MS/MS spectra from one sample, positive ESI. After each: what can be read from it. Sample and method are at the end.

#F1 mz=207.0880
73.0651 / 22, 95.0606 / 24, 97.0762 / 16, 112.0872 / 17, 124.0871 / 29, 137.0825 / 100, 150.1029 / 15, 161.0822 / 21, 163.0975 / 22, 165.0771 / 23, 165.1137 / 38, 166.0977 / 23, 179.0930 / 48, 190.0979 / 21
Best ion formula, uncertain: C9H11N4O2+. tR 8.6 min.
Peak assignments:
- 95.0606 = C5H7N2+
- 97.0762 = C5H9N2+
- 124.0871 = C6H10N3+
- 137.0825 = C6H9N4+
- 161.0822 = C8H9N4+
- 163.0975 = C8H11N4+
- 165.0771 = C7H9N4O+
- 179.0930 = C8H11N4O+

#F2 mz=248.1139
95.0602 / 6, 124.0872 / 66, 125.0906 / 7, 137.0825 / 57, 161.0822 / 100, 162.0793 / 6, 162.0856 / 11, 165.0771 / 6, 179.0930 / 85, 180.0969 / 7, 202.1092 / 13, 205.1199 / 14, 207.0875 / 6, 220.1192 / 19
Best ion formula, uncertain: C11H14N5O2+. tR 8.0 min.
Peak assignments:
- 95.0602 = C5H7N2+
- 124.0872 = C6H10N3+
- 137.0825 = C6H9N4+
- 161.0822 = C8H9N4+
- 165.0771 = C7H9N4O+
- 179.0930 = C8H11N4O+
- 202.1092 = C10H12N5+
- 207.0875 = C9H11N4O2+
- 220.1192 = C10H14N5O+

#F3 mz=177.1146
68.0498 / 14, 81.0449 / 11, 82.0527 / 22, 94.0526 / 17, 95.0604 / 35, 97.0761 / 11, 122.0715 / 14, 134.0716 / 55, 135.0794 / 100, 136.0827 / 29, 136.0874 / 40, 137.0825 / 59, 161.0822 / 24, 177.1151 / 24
Small ions: 134.0716 C7H8N3+, 122.0715 C6H8N3+, 97.0761 C5H9N2+, 95.0604 C5H7N2+, 81.0449 C4H5N2+, 68.0498 C4H6N+. No confident formula. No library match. tR 8.4 min.

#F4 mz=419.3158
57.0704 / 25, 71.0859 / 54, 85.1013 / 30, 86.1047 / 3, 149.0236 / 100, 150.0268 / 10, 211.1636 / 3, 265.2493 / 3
Tentative formulas, best first: C26H43O4+, score 0.84. Top candidate: [M+H]+ of C26H42O4. Under C26H43O4+: peaks explained: 149.0236 C8H5O3+, 85.1013 C6H13+, 71.0859 C5H11+, 57.0704 C4H9+. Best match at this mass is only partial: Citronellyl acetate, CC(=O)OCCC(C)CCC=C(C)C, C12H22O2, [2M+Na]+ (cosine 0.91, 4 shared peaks). tR 8.6 min.

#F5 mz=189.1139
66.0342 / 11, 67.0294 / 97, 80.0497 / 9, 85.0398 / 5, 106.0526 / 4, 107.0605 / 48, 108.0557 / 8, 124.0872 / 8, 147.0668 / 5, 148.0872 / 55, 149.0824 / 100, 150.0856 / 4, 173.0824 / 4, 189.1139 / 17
Best ion formula, uncertain: C10H13N4+. A better scan would help confirm this. tR 8.5 min.
Peak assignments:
- 66.0342 = C4H4N+
- 67.0294 = C3H3N2+
- 80.0497 = C5H6N+
- 107.0605 = C6H7N2+
- 108.0557 = C5H6N3+
- 124.0872 = C6H10N3+
- 147.0668 = C7H7N4+
- 148.0872 = C8H10N3+
- 149.0824 = C7H9N4+
- 173.0824 = C9H9N4+
- 189.1139 = C10H13N4+ (precursor)

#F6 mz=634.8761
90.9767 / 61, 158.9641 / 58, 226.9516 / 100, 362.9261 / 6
Reads as inorganic or metal-containing ion. tR 8.7 min.

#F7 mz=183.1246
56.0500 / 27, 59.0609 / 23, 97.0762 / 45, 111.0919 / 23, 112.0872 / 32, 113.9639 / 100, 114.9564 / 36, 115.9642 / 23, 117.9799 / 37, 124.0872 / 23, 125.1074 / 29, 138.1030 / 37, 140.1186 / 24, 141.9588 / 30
Best ion formula, uncertain: C8H15N4O+. The call may need more than this one scan. tR 8.1 min.
Peak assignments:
- 56.0500 = C3H6N+
- 59.0609 = C2H7N2+
- 97.0762 = C5H9N2+
- 111.0919 = C6H11N2+
- 112.0872 = C5H10N3+
- 124.0872 = C6H10N3+
- 125.1074 = C7H13N2+
- 138.1030 = C7H12N3+
- 140.1186 = C7H14N3+

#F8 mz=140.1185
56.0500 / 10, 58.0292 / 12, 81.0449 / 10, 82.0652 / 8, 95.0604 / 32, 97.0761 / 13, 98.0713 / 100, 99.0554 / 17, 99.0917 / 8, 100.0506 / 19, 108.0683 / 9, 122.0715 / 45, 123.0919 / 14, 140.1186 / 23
Likely formula C7H13N3 ([M+H]+, ion C7H14N3+). tR 8.5 min.
Peak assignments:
- 56.0500 = C3H6N+
- 81.0449 = C4H5N2+
- 82.0652 = C5H8N+
- 95.0604 = C5H7N2+
- 97.0761 = C5H9N2+
- 98.0713 = C4H8N3+
- 99.0917 = C5H11N2+
- 123.0919 = C7H11N2+
- 140.1186 = C7H14N3+ (precursor)

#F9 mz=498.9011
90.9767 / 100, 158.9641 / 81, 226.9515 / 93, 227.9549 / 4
Probably not a sample metabolite as such: salt cluster ion, C7H3O10F6Na6+. tR 8.7 min.

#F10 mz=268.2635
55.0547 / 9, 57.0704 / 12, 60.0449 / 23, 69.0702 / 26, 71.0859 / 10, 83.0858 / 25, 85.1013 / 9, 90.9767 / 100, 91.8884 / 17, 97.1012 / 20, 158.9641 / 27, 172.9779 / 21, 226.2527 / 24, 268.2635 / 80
Best ion formula, uncertain: C17H34NO+. A better scan would help confirm this. tR 8.7 min.

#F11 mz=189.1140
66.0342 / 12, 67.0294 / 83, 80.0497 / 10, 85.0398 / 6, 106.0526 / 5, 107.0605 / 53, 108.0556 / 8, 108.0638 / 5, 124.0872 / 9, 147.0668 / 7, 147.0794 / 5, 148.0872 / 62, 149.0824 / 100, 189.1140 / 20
Best ion formula, uncertain: C10H13N4+. A better scan would help confirm this. tR 8.1 min.
Peak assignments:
- 66.0342 = C4H4N+
- 67.0294 = C3H3N2+
- 80.0497 = C5H6N+
- 107.0605 = C6H7N2+
- 108.0556 = C5H6N3+
- 124.0872 = C6H10N3+
- 147.0668 = C7H7N4+
- 148.0872 = C8H10N3+
- 149.0824 = C7H9N4+
- 189.1140 = C10H13N4+ (precursor)

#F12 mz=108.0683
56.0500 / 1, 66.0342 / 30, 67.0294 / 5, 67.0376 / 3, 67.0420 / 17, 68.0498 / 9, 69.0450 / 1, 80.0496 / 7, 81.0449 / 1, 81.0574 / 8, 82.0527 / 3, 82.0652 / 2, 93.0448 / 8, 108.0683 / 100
Neutral losses: HCN to 81.0574. Small ions: 93.0448 C5H5N2+, 80.0496 C5H6N+, 68.0498 C4H6N+, 67.0294 C3H3N2+, 66.0342 C4H4N+. No confident formula. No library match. tR 7.9 min.

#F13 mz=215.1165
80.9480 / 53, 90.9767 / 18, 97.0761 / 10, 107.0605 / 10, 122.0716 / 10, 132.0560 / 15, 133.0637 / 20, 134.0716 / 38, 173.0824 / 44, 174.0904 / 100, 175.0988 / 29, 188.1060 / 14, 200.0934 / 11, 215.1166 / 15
Neutral losses: HCN to 188.1060. Small ions: 173.0824 C9H9N4+, 107.0605 C6H7N2+, 97.0761 C5H9N2+. No confident formula. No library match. tR 8.0 min.

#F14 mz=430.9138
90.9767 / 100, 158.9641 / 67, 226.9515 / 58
Probably not a sample metabolite as such: salt cluster ion, C6H6O12Na7+. tR 8.6 min.

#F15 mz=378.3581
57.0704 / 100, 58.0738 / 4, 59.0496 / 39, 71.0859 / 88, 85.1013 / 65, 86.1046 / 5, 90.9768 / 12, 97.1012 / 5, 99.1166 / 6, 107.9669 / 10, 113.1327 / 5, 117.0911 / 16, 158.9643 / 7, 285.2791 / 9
Tentatively 1-[1-(1-dodecoxypropan-2-yloxy)propan-2-yloxy]propan-2-ol, CCCCCCCCCCCCOCC(C)OCC(C)OCC(C)O or a related isomer (C21H44O4, [M+NH4]+). tR 7.9 min.
Possible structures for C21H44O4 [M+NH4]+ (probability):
- 1-[1-(1-dodecoxypropan-2-yloxy)propan-2-yloxy]propan-2-ol, CCCCCCCCCCCCOCC(C)OCC(C)OCC(C)O, p=0.69
- 2-[2-(2-dodecoxypropoxy)propoxy]propan-1-ol, CCCCCCCCCCCCOC(C)COC(C)COC(C)CO, p=0.08
- none of these, p=0.23
Peak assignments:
- 57.0704 = C4H9+
- 59.0496 = C3H7O+
- 71.0859 = C5H11+
- 85.1013 = C6H13+
- 97.1012 = C7H13+
- 99.1166 = C7H15+
- 113.1327 = C8H17+
- 117.0911 = C6H13O2+
- 285.2791 = C18H37O2+

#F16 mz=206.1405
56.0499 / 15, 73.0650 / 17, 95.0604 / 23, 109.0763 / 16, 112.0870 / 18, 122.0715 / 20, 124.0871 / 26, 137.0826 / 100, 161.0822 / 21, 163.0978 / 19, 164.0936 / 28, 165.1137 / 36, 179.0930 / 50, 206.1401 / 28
Best ion formula, uncertain: C10H16N5+. tR 8.2 min.
Peak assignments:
- 56.0499 = C3H6N+
- 95.0604 = C5H7N2+
- 109.0763 = C6H9N2+
- 112.0870 = C5H10N3+
- 122.0715 = C6H8N3+
- 124.0871 = C6H10N3+
- 137.0826 = C6H9N4+
- 161.0822 = C8H9N4+
- 163.0978 = C8H11N4+
- 164.0936 = C7H10N5+
- 165.1137 = C8H13N4+
- 206.1401 = C10H16N5+ (precursor)

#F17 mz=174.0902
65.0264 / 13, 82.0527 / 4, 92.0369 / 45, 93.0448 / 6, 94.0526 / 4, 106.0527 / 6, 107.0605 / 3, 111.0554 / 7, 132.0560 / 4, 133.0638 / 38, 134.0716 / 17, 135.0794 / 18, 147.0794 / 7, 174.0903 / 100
Neutral losses: HCN to 147.0794. Small ions: 134.0716 C7H8N3+, 107.0605 C6H7N2+. No confident formula. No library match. tR 7.9 min.

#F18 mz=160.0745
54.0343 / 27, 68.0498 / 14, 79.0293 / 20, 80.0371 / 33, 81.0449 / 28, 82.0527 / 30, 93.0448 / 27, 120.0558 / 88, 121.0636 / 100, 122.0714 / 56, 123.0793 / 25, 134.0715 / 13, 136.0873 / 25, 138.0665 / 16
Small ions: 120.0558 C6H6N3+, 93.0448 C5H5N2+, 68.0498 C4H6N+, 54.0343 C3H4N+. No confident formula. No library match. tR 8.2 min.

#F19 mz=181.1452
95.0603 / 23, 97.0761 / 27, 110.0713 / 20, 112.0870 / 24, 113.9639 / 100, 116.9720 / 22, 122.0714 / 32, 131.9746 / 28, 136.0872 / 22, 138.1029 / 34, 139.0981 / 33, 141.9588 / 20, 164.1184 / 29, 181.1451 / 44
Best ion formula, uncertain: C9H17N4+. Another ion of the same compound would help confirm this. tR 8.4 min.
Peak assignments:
- 95.0603 = C5H7N2+
- 97.0761 = C5H9N2+
- 110.0713 = C5H8N3+
- 112.0870 = C5H10N3+
- 122.0714 = C6H8N3+
- 136.0872 = C7H10N3+
- 138.1029 = C7H12N3+
- 139.0981 = C6H11N4+
- 164.1184 = C9H14N3+
- 181.1451 = C9H17N4+ (precursor)

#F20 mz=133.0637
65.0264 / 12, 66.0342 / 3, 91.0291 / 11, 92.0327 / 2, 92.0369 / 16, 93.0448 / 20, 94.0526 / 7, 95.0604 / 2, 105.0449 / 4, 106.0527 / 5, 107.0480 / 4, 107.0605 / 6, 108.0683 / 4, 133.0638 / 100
Neutral losses: HCN to 106.0527. Small ions: 105.0449 C6H5N2+, 93.0448 C5H5N2+, 91.0291 C5H3N2+, 66.0342 C4H4N+. No confident formula. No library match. tR 8.5 min.

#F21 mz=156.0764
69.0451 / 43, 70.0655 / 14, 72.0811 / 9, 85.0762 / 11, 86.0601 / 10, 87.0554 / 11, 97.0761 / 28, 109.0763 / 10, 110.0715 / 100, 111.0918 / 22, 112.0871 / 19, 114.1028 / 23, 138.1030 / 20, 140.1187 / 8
Tentatively histidine, NC(Cc1c[nH]cn1)C(=O)O (C6H9N3O2, [M+H]+). tR 8.4 min.
Possible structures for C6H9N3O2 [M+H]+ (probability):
- histidine, NC(Cc1c[nH]cn1)C(=O)O, p=0.63
- none of these, p=0.37
Peak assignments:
- 69.0451 = C3H5N2+
- 70.0655 = C4H8N+
- 72.0811 = C4H10N+
- 85.0762 = C4H9N2+
- 86.0601 = C4H8NO+
- 87.0554 = C3H7N2O+
- 97.0761 = C5H9N2+
- 110.0715 = C5H8N3+
- 112.0871 = C5H10N3+

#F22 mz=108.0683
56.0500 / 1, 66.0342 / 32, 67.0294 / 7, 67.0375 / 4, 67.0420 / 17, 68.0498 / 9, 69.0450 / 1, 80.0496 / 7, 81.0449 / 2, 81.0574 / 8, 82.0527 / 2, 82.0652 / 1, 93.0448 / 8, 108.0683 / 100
Neutral losses: HCN to 81.0574. Small ions: 93.0448 C5H5N2+, 81.0449 C4H5N2+, 80.0496 C5H6N+, 68.0498 C4H6N+, 67.0294 C3H3N2+, 66.0342 C4H4N+. No confident formula. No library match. tR 8.6 min.

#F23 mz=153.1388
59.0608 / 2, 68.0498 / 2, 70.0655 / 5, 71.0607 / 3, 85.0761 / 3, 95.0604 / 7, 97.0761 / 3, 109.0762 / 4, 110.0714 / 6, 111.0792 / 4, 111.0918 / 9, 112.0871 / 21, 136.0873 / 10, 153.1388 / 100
Best ion formula, uncertain: C9H17N2+. tR 8.6 min.

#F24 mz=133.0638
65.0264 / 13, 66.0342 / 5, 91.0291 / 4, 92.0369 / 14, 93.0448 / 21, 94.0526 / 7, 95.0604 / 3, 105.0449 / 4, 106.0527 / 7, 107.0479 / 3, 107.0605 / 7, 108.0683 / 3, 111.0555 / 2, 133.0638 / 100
Neutral losses: HCN to 106.0527. Small ions: 105.0449 C6H5N2+, 93.0448 C5H5N2+, 91.0291 C5H3N2+, 66.0342 C4H4N+. No confident formula. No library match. tR 8.2 min.

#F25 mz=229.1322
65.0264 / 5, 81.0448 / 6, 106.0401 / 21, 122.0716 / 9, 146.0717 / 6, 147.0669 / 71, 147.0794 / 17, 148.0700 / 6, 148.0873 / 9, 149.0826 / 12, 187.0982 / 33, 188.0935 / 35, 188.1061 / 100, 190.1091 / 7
Small ions: 81.0448 C4H5N2+. No confident formula. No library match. tR 8.2 min.

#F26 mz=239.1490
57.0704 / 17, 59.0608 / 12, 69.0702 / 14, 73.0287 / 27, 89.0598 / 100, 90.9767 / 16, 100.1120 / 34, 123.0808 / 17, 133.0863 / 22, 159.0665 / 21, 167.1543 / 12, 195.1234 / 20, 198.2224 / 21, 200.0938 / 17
Tentatively pentaethylene glycol, OCCOCCOCCOCCOCCO or a related isomer (C10H22O6, [M+H]+). tR 7.8 min.
Possible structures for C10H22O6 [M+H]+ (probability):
- pentaethylene glycol, OCCOCCOCCOCCOCCO, p=0.43
- 4-[2-[2-(2-hydroxyethoxy)ethoxy]ethoxy]butane-1,3-diol, OCCOCCOCCOCC(O)CCO, p=0.04
- 3-[3-(2-hydroxy-3-methoxypropoxy)propoxy]propane-1,2-diol, COCC(O)COCCCOCC(O)CO, p=0.03
- none of these, p=0.50
Peak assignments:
- 57.0704 = C4H9+
- 69.0702 = C5H9+
- 73.0287 = C3H5O2+
- 89.0598 = C4H9O2+
- 123.0808 = C8H11O+
- 133.0863 = C6H13O3+
- 195.1234 = C8H19O5+

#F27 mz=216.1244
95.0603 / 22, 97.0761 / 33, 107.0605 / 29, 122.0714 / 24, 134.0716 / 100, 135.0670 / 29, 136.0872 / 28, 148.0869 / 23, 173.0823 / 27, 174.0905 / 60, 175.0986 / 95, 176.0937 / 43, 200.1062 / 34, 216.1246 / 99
The ion is C11H14N5+. A better scan would help confirm this. tR 8.3 min.
Peak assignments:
- 95.0603 = C5H7N2+
- 97.0761 = C5H9N2+
- 107.0605 = C6H7N2+
- 122.0714 = C6H8N3+
- 134.0716 = C7H8N3+
- 135.0670 = C6H7N4+
- 136.0872 = C7H10N3+
- 148.0869 = C8H10N3+
- 173.0823 = C9H9N4+
- 174.0905 = C9H10N4+•
- 175.0986 = C9H11N4+
- 176.0937 = C8H10N5+
- 200.1062 = C11H12N4+•
- 216.1246 = C11H14N5+ (precursor)

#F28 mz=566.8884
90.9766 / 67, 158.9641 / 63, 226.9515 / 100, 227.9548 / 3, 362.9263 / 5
Reads as inorganic or metal-containing ion. tR 8.7 min.

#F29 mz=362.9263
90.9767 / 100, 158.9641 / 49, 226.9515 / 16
Probably not a sample metabolite as such: salt cluster ion, C5H5O10Na6+. tR 8.6 min.

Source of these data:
Instrument: Q Exactive
Study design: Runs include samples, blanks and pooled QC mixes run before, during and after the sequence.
This injection: run type: blank
Project: Laboratory UC Berkeley Metabolomics
